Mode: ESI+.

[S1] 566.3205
[146.9815,100] <C2H5NaO4P+>
[86.0964,55] <C5H12N+>
[507.2465,39] <C25H41NaO7P+ (C3H9N lost)>
[383.2557,16]
[95.0855,14] <C7H11+>
[104.1068,12] <C5H14NO+>
[81.0700,7] <C6H9+>
[79.0542,7] <C6H7+>
[91.0543,7] <C7H7+>
[119.0853,6] <C9H11+>
[361.2734,6] <C23H37O3+>
[93.0699,6] <C7H9+>
[147.1171,4] <C11H15+>
[105.0696,4] <C8H9+>
[107.0854,4]
[109.1014,4]
[121.1006,4]
Ion C28H50NNaO7P+, likely [M+Na]+ of C28H50NO7P; structure open. Class: Glycerophospholipids. RT 6.0 min.

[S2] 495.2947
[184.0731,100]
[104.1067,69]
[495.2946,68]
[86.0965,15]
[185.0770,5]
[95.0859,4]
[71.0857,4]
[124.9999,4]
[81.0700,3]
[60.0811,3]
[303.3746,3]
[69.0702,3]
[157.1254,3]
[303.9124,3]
By mass alone: 104.1067 C5H14NO+, 86.0965 C5H12N+. Possible markers: 104.1067 (choline). RT 5.9 min.

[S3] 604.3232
[214.0471,100] <C10H9NNaO3+>
[413.2651,20] <C24H38NaO4+ (C10H9NO3 lost)>
[604.3226,19] <C34H47NNaO7+ (precursor)>
[215.0504,4]
Best ion formula, uncertain: C34H47NNaO7+. RT 5.9 min.
Candidates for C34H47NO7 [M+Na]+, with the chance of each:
CC(CCC(=O)O)C1CCC2C3C(O)CC4CC(OC(=O)CC5C(=O)Nc6ccccc65)CCC4(C)C3CC(O)C12C (in silico), p=0.23
something else, p=0.77

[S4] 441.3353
[155.0102,100]
[98.9840,49]
[95.0853,28] <C7H11+>
[441.3364,25] <C29H45O3+ (precursor)>
[423.3251,22] <C29H43O2+ (H2O lost)>
[121.1011,17] <C9H13+>
[109.1011,16] <C8H13+>
[187.1479,16] <C14H19+>
[107.0853,15] <C8H11+>
[149.0959,14] <C10H13O+>
[149.1323,13] <C11H17+>
[119.0854,13] <C9H11+>
[81.0699,13] <C6H9+>
[173.1321,13] <C13H17+>
[189.1639,12] <C14H21+>
[69.0702,12] <C5H9+>
[159.1166,12] <C12H15+>
[161.1324,12] <C12H17+>
[173.0208,11]
[147.1166,11] <C11H15+>
[203.1790,10] <C15H23+>
[203.1439,10]
[145.1005,10] <C11H13+>
[133.1009,10] <C10H13+>
[199.1477,9] <C15H19+>
[175.1486,9] <C13H19+>
[201.1634,9] <C15H21+>
[229.0460,9]
Ion formula C29H45O3+; adduct and structure open. A better scan would help confirm this. RT 6.0 min.
Candidates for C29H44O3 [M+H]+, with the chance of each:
Akebonic Acid, C=C1CCC2(C(=O)O)CCC3(C)C(=CCC4C5(C)CCC(O)C(C)(C)C5CCC43C)C2C1, p=0.11
something else, p=0.89

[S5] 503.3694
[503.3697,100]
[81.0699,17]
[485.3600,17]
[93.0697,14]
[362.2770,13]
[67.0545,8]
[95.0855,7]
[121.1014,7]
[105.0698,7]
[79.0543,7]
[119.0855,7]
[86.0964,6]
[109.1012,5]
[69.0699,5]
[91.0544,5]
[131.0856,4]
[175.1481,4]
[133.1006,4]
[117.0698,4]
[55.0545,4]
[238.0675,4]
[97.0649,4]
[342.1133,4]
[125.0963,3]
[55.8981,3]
Mass differences fit H2O to 485.3600. Formula candidates: C26H51N2O7+, score 0.65. Top candidate: [M+H]+ of C26H50N2O7. Under C26H51N2O7+: fragments: 485.3600 C26H49N2O6+, 175.1481 C13H19+, 133.1006 C10H13+, 131.0856 C10H11+, 125.0963 C8H13O+, 121.1014 C9H13+, 119.0855 C9H11+, 117.0698 C9H9+, 109.1012 C8H13+, 105.0698 C8H9+, 97.0649 C6H9O+, 95.0855 C7H11+, 93.0697 C7H9+, 91.0544 C7H7+, 86.0964 C5H12N+, 81.0699 C6H9+, 79.0543 C6H7+, 69.0699 C5H9+, 67.0545 C5H7+, 55.0545 C4H7+. RT 5.9 min.

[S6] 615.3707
[615.3710,100] <C31H52N4NaO7+ (precursor)>
[277.0886,78]
[523.3256,21]
[286.0693,6]
[140.0680,6] <C5H11NNaO2+>
[546.6357,4]
[115.0366,4] <C3H8NaO3+>
[535.7656,4]
[50.9221,3]
Best ion formula, uncertain: C31H52N4NaO7+. Another ion of the same compound would help confirm this. RT 6.0 min.

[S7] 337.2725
[337.2747,100] <C21H37O3+ (precursor)>
[81.0699,82] <C6H9+>
[95.0854,82] <C7H11+>
[67.0545,71] <C5H7+>
[69.0701,53] <C5H9+>
[109.1008,39] <C8H13+>
[83.0854,39] <C6H11+>
[55.0546,31] <C4H7+>
[57.0339,31] <C3H5O+>
[93.0698,23] <C7H9+>
[97.1015,23] <C7H13+>
[107.0857,20] <C8H11+>
[79.0546,18] <C6H7+>
[133.1014,17] <C10H13+>
[119.0863,16] <C9H11+>
[121.1013,14] <C9H13+>
[91.0543,12] <C7H7+>
[123.1170,8] <C9H15+>
[147.1170,8] <C11H15+ (C10H22O3 lost)>
[209.1334,8]
[105.0700,7] <C8H9+>
[135.1168,6] <C10H15+>
[57.0705,6] <C4H9+>
[123.0441,5] <C7H7O2+>
[319.2446,5]
[149.1328,5] <C11H17+ (C10H20O3 lost)>
[97.0647,5] <C6H9O+>
[71.0861,4] <C5H11+>
A weak lead: MG 18:2, C21H38O4, [M+H-H2O]+. RT 6.0 min.

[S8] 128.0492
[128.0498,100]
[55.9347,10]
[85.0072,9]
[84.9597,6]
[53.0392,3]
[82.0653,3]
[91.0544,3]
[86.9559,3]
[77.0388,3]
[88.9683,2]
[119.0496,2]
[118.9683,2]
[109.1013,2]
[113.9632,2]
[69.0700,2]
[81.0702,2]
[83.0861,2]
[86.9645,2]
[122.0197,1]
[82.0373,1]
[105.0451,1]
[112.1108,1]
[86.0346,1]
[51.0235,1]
Ion formula C9H6N+; adduct and structure open. Another ion of the same compound would help confirm this. RT 5.9 min.

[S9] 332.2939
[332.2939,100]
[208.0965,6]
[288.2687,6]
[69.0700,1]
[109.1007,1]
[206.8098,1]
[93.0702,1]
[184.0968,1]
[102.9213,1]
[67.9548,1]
Best ion formula, uncertain: C22H38NO+. A better scan would help confirm this. RT 5.9 min.

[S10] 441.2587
[155.0101,100] <C3H8O5P+>
[98.9840,45] <H4O4P+>
[149.0959,13] <C10H13O+>
[173.0207,12] <C3H10O6P+>
[299.2568,11] <C18H35O3+ (C2H7O5P lost)>
[229.0469,10] <C6H14O7P+>
[97.1010,8] <C7H13+>
[83.0855,8] <C6H11+>
[95.0855,7] <C7H11+>
[69.0701,6] <C5H9+>
[57.0338,6] <C3H5O+>
[57.0703,6] <C4H9+>
[109.1010,5] <C8H13+>
[81.0699,5] <C6H9+>
[71.0856,4] <C5H11+>
[119.0852,4]
[111.1166,4]
[300.2605,4]
[121.1009,3]
[55.0547,3]
A weak lead: LPG O-14:1, C20H41O8P, [M+H]+. RT 5.9 min.

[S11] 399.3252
[399.3263,100] <C27H43O2+ (precursor)>
[145.0605,48]
[161.1322,48] <C12H17+>
[95.0854,47] <C7H11+>
[135.1166,43] <C10H15+>
[81.0699,36] <C6H9+>
[121.1010,28] <C9H13+>
[147.1164,28] <C11H15+>
[149.1322,26] <C11H17+>
[109.1008,25] <C8H13+>
[133.1010,25] <C10H13+>
[119.0854,24] <C9H11+>
[189.1630,24] <C14H21+>
[175.1480,23] <C13H19+>
[215.1792,23] <C16H23+ (C11H20O2 lost)>
[107.0854,23] <C8H11+>
[93.0697,20] <C7H9+>
[105.0701,16] <C8H9+>
[97.1014,15] <C7H13+>
[163.1484,15] <C12H19+>
[123.1170,14] <C9H15+>
[83.0858,14] <C6H11+>
[203.1801,14] <C15H23+ (C12H20O2 lost)>
[317.2476,13] <C21H33O2+ (C6H10 lost)>
[257.2270,12] <C19H29+ (C8H14O2 lost)>
[243.2112,10] <C18H27+ (C9H16O2 lost)>
[201.1642,10] <C15H21+ (C12H22O2 lost)>
[159.1174,10] <C12H15+>
Ion formula C27H43O2+; adduct and structure open. Class: Steroids and steroid derivatives. RT 6.0 min.
Candidates, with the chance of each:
3beta,7beta-Dihydroxy-5beta-cholestan-26-oic acid, CC(CCCC(C)C1CCC2C3C(O)CC4CC(O)CCC4(C)C3CCC12C)C(=O)O as [M+H-2H2O]+, p=0.11
3-hydroxy-5-cholestenoic acid, CC(CCCC(C)C1CCC2C3CC=C4CC(O)CCC4(C)C3CCC12C)C(=O)O as [M+H-H2O]+, p=0.10
something else, p=0.79

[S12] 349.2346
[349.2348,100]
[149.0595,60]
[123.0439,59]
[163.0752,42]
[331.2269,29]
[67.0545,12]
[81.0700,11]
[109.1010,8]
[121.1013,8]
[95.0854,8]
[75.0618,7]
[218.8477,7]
By mass alone: 123.0439 C7H7O2+, 121.1013 C9H13+, 109.1010 C8H13+, 95.0854 C7H11+, 81.0700 C6H9+, 67.0545 C5H7+. Formula candidates: C19H34NaO4+, score 0.26. RT 6.0 min.

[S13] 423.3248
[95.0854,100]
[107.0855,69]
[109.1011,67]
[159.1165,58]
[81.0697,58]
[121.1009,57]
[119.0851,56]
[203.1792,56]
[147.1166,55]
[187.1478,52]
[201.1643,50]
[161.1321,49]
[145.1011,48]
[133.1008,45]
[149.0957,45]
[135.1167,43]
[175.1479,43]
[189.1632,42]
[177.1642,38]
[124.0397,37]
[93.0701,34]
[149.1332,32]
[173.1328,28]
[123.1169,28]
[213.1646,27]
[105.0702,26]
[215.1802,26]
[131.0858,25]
Formula candidates: C29H43O2+, score 0.87. Under C29H43O2+: main product ions: 215.1802 C16H23+, 213.1646 C16H21+, 203.1792 C15H23+, 201.1643 C15H21+, 189.1632 C14H21+, 187.1478 C14H19+, 177.1642 C13H21+, 175.1479 C13H19+, 173.1328 C13H17+, 161.1321 C12H17+, 159.1165 C12H15+, 149.1332 C11H17+, 149.0957 C10H13O+, 147.1166 C11H15+, 145.1011 C11H13+, 135.1167 C10H15+, 133.1008 C10H13+, 131.0858 C10H11+, 123.1169 C9H15+, 121.1009 C9H13+, 119.0851 C9H11+, 109.1011 C8H13+, 107.0855 C8H11+, 105.0702 C8H9+, 95.0854 C7H11+, 93.0701 C7H9+, 81.0697 C6H9+. RT 5.9 min.

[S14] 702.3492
[335.1316,100]
[702.3495,88] <C33H53N5NaO8S+ (precursor)>
[184.0450,75] <C4H10NO7+>
[152.0553,45] <C4H10NO5+>
[281.0968,36]
[293.1217,28]
[464.1749,27]
[498.1635,18]
[317.1215,14]
[434.1669,12]
[248.0999,7]
[264.0963,7]
[340.0947,6]
[448.1257,6] <C17H23N5NaO6S+>
[249.1075,6] <C9H17N2O6+>
[480.1511,6] <C18H27N5NaO7S+>
[336.1387,5]
[319.1382,4]
[277.0892,4]
[294.1018,4]
[197.0529,4]
[139.0467,4]
[247.1285,3]
Ion C33H53N5NaO8S+, likely [M+Na]+ of C33H53N5O8S; structure open. RT 5.9 min.

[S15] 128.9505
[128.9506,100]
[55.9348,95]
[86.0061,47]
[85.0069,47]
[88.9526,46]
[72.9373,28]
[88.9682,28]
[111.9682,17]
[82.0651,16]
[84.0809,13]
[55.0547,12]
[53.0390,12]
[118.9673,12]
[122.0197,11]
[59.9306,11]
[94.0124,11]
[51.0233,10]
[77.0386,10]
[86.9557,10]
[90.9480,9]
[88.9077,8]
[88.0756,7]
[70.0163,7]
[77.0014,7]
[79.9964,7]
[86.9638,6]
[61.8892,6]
Reads as inorganic or metal-containing ion. RT 5.9 min.

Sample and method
Species: Mus musculus
MS platform: Q Exactive
Method: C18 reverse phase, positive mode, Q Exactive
Latitude and longitude as deposited: 42.06 N, 87.67 W
Sleep: sleep deprivation
Strain: C57BL/6N
Extract: methanol-water (1:1)
Material: stool
Time: post stress
Treatment: MV
Data set: ONR Primary - Stool
Keywords: sleep, GNPS, ONR, Stool, Metabolomics
